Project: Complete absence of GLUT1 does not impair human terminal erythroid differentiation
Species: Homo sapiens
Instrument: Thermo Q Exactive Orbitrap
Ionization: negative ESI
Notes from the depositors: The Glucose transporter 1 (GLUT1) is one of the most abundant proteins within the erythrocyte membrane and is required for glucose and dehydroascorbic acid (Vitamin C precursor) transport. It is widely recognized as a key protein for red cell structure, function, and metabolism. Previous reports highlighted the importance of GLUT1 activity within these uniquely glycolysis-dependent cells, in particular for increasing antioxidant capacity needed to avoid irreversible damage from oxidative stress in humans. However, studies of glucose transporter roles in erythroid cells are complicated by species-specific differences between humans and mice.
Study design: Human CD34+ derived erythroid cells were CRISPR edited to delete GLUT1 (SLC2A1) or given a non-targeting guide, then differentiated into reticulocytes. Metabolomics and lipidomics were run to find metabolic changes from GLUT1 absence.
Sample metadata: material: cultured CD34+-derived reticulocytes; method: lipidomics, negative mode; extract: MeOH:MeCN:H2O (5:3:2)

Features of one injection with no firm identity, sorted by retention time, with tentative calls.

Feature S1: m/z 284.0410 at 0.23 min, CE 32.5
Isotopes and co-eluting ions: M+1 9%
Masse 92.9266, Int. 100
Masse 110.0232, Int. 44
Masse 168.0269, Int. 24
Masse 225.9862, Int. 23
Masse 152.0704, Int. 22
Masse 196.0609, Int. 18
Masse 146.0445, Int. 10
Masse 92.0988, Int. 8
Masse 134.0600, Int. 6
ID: The ion is C11H10NO8-. This ion alone may not settle the call. Some main peaks are unassigned, so the spectrum may be mixed.

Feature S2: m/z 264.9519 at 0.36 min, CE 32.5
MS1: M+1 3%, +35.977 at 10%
Masse 166.9740, Int. 100 (C3H4O6P- loss of H3PO4)
Masse 78.9575, Int. 45
Masse 176.9349, Int. 21 (H3O7P2- loss of C3H4O3)
Masse 122.9842, Int. 6 (C2H4O4P- loss of CH3O6P)
Masse 96.9683, Int. 5 (H2O4P- dihydrogen phosphate)
Masse 136.9635, Int. 5 (C2H2O5P- loss of CH5O5P)
Masse 148.9636, Int. 4
Masse 92.9265, Int. 3
Masse 92.0988, Int. 3
Masse 64.0272, Int. 2
Masse 105.8530, Int. 2
Masse 54.0431, Int. 2
ID: Likely 2,3-Bisphosphoglyceric acid, O=C(O)C(COP(=O)(O)O)OP(=O)(O)O (C3H8O10P2, [M-H]-). Class: Organooxygen compounds.
Possible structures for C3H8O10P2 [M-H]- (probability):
0.81 2,3-Bisphosphoglyceric acid, O=C(O)C(COP(=O)(O)O)OP(=O)(O)O
0.03 O=C(O)C(CO)OP(=O)(O)OP(=O)(O)O
0.16 none of these

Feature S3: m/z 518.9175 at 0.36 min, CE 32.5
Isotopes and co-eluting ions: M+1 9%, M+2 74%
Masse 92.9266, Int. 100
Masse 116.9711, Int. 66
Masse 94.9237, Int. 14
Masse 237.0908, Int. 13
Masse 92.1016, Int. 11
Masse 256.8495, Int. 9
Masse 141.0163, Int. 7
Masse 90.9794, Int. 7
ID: Reads as inorganic or metal-containing ion.

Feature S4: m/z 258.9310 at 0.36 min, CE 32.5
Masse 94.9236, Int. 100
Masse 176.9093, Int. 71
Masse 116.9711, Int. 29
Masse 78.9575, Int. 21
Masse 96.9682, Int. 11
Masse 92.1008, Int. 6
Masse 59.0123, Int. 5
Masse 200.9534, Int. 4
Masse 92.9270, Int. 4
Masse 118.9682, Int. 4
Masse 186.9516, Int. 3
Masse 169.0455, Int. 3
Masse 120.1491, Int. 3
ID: Reads as inorganic or metal-containing ion. The spectrum may be mixed.

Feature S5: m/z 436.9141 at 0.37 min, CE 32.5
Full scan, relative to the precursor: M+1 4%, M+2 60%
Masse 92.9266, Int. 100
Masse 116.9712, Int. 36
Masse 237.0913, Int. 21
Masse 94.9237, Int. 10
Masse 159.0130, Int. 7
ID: Reads as inorganic or metal-containing ion.

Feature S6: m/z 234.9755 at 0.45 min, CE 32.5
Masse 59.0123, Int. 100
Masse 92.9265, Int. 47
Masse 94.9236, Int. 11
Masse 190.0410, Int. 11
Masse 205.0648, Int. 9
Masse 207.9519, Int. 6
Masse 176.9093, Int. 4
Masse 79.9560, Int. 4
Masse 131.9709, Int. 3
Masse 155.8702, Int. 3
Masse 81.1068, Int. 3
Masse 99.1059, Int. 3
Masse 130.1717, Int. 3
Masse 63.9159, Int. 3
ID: Reads as inorganic or metal-containing ion. The spectrum may be mixed.

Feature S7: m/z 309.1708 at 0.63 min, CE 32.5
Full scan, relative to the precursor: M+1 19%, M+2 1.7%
Masse 99.0073, Int. 100 (C4H3O3-)
Masse 209.1539, Int. 47 (C13H21O2- loss of C4H4O3)
Masse 265.1812, Int. 16
Masse 152.0828, Int. 15 (C9H12O2-•)
Masse 221.1907, Int. 12 (C15H25O- loss of C2O4)
Masse 117.0182, Int. 12 (C4H5O4- loss of C13H20O)
Masse 247.1709, Int. 11
Masse 206.1098, Int. 8
Masse 249.2808, Int. 8
Masse 270.8202, Int. 7
Masse 151.0755, Int. 7 (C9H11O2- loss of C8H14O3)
Masse 67.9214, Int. 6
Masse 78.9576, Int. 6
ID: Tentative composition C17H25O5-. This scan alone may not settle the call.

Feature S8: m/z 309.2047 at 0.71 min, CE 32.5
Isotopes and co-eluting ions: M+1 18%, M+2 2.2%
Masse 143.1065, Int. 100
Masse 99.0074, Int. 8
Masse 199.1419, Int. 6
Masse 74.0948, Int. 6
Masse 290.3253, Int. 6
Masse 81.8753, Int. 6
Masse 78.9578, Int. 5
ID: Unassigned.
